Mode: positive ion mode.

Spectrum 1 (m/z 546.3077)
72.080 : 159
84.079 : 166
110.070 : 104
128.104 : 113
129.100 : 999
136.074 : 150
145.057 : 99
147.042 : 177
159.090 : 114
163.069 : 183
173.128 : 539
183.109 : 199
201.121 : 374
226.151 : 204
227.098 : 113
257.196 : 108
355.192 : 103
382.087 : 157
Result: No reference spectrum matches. Formula: undetermined. Low-mass fragments fit 84.079 C5H10N+, 72.080 C4H10N+. Elutes at 3.0 min.

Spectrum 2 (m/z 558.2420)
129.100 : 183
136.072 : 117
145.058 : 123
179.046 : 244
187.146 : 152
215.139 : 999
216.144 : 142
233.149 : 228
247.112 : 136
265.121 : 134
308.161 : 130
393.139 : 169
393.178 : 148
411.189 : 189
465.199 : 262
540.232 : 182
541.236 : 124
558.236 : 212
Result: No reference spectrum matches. Formula candidates: C26H37N3NaO9+ (95% of fragment height). Mass differences fit H2O to 540.232. Elutes at 3.0 min.

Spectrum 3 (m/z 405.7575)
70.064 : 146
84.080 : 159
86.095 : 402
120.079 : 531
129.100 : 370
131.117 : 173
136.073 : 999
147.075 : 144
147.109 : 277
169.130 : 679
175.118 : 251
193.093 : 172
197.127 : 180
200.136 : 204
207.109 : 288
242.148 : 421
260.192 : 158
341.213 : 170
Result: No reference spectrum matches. Formula: undetermined. Low-mass fragments fit 86.095 C5H12N+, 84.080 C5H10N+, 70.064 C4H8N+. Elutes at 3.0 min.

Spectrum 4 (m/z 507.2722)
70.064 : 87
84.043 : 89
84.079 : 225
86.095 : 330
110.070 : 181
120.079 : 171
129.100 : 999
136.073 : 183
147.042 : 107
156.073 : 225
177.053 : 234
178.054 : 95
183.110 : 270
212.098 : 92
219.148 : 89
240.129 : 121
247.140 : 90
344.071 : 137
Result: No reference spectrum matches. Formula: undetermined. Low-mass fragments fit 86.095 C5H12N+, 84.079 C5H10N+, 70.064 C4H8N+. Elutes at 3.1 min.

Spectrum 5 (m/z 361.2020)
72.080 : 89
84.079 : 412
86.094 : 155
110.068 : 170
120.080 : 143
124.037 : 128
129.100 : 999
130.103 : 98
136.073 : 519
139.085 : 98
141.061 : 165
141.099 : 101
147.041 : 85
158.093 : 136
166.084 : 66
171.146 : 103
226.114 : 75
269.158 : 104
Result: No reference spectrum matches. Formula: undetermined. Low-mass fragments fit 86.094 C5H12N+, 84.079 C5H10N+, 72.080 C4H10N+. Elutes at 3.1 min.

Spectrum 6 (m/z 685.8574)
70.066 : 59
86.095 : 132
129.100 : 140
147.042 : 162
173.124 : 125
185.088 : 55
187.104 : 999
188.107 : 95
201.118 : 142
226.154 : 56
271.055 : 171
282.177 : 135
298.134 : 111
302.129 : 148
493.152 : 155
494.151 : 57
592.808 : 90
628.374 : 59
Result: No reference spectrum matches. Formula: undetermined. Low-mass fragments fit 86.095 C5H12N+, 70.066 C4H8N+. Elutes at 3.1 min.

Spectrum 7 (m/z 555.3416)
84.081 : 112 = C5H10N+
86.094 : 140 = C5H12N+
110.069 : 180 = C5H8N3+
120.079 : 176
124.036 : 101
129.100 : 522
133.059 : 156 = C4H9N2O3+
136.072 : 185 = C3H10N3O3+
147.041 : 175
147.074 : 187
185.160 : 336
211.140 : 98 = C6H19N4O4+
213.084 : 165
213.155 : 322
230.108 : 999
231.112 : 129
271.057 : 172
343.193 : 130
Result: C26H47N6O7+; most likely C26H46N6O7 as [M+H]+. No structure assigned. A better scan would help confirm this. (p = 0.73). Elutes at 3.2 min.

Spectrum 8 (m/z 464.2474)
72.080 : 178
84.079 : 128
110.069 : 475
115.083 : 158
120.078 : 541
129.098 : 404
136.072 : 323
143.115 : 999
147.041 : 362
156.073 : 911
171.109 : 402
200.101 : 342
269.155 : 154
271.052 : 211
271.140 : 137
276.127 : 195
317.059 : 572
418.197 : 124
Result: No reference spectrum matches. Formula: undetermined. Low-mass fragments fit 84.079 C5H10N+, 72.080 C4H10N+. Elutes at 3.2 min.

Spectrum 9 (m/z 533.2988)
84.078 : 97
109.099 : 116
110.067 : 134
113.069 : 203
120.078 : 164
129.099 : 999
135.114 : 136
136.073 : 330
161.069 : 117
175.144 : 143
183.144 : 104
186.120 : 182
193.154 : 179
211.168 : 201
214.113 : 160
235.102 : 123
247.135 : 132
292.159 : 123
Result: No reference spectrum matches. Formula: undetermined. Elutes at 3.3 min.

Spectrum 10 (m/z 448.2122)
121.062 : 65
125.057 : 148
129.099 : 64
143.068 : 109 = C7H11O3+
145.099 : 255 = C11H13+
147.114 : 64
151.073 : 73 = C9H11O2+
159.114 : 85
163.109 : 999 = C11H15O+
164.113 : 102
173.094 : 216 = C12H13O+
187.109 : 245 = C13H15O+
191.105 : 229 = C12H15O2+
205.121 : 100 = C13H17O2+
215.103 : 265 = C14H15O2+
233.113 : 232
251.124 : 70 = C14H19O4+
287.051 : 63
Result: C20H34NO10+; most likely C20H30O10 as [M+NH4]+. No structure assigned. A better scan would help confirm this. (p = 0.84). Elutes at 3.7 min.
Chance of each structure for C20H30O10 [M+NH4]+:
  CC(C=CC(=O)O)=CC=CCC(OC1OC(CO)C(O)C(O)C1O)C(C)CC(=O)O (0.33)
  not listed (0.67)

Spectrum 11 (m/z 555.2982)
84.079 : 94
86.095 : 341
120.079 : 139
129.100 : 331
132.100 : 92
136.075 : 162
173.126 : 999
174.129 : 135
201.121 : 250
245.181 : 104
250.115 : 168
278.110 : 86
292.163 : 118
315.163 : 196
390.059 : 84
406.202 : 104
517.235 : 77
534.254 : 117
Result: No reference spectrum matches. Formula: undetermined. Low-mass fragments fit 86.095 C5H12N+, 84.079 C5H10N+. Elutes at 3.7 min.

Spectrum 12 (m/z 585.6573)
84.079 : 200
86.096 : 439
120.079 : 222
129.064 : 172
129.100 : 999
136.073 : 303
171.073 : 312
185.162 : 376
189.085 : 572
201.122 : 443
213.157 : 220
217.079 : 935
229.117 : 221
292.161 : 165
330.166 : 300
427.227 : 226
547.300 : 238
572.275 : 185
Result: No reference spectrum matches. Formula: undetermined. Low-mass fragments fit 86.096 C5H12N+, 84.079 C5H10N+. Elutes at 3.7 min.

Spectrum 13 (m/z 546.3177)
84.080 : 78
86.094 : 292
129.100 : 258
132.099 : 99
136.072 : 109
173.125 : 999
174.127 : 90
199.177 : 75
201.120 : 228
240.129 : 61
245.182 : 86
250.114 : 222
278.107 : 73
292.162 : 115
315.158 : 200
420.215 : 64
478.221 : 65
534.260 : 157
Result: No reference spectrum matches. Formula: undetermined. Low-mass fragments fit 86.094 C5H12N+, 84.080 C5H10N+. Elutes at 3.8 min.

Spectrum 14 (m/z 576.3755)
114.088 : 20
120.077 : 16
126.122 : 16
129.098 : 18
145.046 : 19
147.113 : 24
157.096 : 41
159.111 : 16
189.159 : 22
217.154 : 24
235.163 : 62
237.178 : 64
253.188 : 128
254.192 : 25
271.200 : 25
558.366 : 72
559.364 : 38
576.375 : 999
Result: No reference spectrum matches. Formula: undetermined. Mass differences fit H2O to 558.366. Elutes at 4.0 min.

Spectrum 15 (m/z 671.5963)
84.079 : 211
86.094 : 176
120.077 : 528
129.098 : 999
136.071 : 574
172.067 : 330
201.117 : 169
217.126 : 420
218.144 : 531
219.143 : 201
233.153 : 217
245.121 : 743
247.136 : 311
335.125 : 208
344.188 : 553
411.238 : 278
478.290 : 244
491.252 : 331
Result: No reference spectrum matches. Formula: undetermined. Low-mass fragments fit 84.079 C5H10N+. Elutes at 4.2 min.

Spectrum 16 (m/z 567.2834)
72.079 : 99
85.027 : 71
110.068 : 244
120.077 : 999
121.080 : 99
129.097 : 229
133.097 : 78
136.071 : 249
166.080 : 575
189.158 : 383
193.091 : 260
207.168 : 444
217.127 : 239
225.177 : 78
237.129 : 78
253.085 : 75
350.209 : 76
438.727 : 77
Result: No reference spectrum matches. Formula: undetermined. Low-mass fragments fit 72.079 C4H10N+. Elutes at 4.2 min.

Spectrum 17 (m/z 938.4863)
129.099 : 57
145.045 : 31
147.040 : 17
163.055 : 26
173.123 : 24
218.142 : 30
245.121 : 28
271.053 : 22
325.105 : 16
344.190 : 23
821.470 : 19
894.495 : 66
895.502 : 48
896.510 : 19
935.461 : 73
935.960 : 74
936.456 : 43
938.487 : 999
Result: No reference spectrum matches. Formula: undetermined. Mass differences fit CO2 to 894.495. Elutes at 4.2 min.

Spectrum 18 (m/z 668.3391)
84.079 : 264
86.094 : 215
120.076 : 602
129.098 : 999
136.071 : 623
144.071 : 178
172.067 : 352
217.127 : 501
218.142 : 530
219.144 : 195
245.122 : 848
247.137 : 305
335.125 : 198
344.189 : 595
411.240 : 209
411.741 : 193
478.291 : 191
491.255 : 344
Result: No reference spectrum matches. Formula: undetermined. Low-mass fragments fit 86.094 C5H12N+, 84.079 C5H10N+. Elutes at 4.3 min.

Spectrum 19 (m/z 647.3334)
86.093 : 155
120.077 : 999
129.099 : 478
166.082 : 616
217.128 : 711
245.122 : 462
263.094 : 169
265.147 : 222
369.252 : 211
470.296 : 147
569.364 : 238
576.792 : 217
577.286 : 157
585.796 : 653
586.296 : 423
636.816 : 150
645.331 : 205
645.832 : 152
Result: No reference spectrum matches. Formula: undetermined. Elutes at 4.3 min.

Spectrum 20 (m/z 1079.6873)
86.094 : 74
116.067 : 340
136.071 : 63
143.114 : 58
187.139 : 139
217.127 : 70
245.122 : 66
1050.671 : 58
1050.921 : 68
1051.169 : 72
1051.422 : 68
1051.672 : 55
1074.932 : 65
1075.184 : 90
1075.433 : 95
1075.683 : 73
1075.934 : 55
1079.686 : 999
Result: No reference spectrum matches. Formula: undetermined. Low-mass fragments fit 86.094 C5H12N+. Elutes at 4.3 min.

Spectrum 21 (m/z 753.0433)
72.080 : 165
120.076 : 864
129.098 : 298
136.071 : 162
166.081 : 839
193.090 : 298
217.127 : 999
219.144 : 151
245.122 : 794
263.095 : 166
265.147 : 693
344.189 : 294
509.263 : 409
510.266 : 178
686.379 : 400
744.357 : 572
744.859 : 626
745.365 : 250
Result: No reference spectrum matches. Formula: undetermined. Low-mass fragments fit 72.080 C4H10N+. Elutes at 4.3 min.

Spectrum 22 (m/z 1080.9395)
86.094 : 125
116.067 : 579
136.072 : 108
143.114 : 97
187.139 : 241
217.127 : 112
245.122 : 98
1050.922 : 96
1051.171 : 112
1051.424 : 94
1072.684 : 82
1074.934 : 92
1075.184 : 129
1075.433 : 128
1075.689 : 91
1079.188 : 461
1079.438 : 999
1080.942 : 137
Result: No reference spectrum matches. Formula: undetermined. Low-mass fragments fit 86.094 C5H12N+. Elutes at 4.4 min.

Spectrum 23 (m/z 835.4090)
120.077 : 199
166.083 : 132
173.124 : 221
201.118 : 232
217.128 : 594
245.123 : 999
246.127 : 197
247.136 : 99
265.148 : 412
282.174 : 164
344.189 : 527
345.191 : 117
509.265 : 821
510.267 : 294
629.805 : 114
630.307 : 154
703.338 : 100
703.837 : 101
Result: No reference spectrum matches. Formula: undetermined. Elutes at 4.4 min.

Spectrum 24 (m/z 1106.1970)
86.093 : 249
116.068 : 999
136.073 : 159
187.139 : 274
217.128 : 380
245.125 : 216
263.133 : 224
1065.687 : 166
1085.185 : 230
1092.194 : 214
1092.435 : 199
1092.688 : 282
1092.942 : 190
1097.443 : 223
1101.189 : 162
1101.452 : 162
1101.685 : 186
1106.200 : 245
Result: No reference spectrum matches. Formula: undetermined. Elutes at 4.4 min.

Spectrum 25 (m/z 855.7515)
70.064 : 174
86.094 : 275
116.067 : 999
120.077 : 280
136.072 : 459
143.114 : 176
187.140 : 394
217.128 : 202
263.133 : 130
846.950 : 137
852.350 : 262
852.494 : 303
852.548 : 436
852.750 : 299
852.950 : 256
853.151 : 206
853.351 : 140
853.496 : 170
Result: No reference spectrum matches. Formula: undetermined. Low-mass fragments fit 86.094 C5H12N+, 70.064 C4H8N+. Elutes at 4.4 min.

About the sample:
Source: Solanum tuberosum
MS platform: maXis
Preparation in this study: C18 reversed-phase UHPLC on a Bruker maXis Impact, positive polarity, LC-MS and LC-MS/MS.
Method: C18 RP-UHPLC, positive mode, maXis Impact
Project: Food potato 2018
Keywords: Food, potato
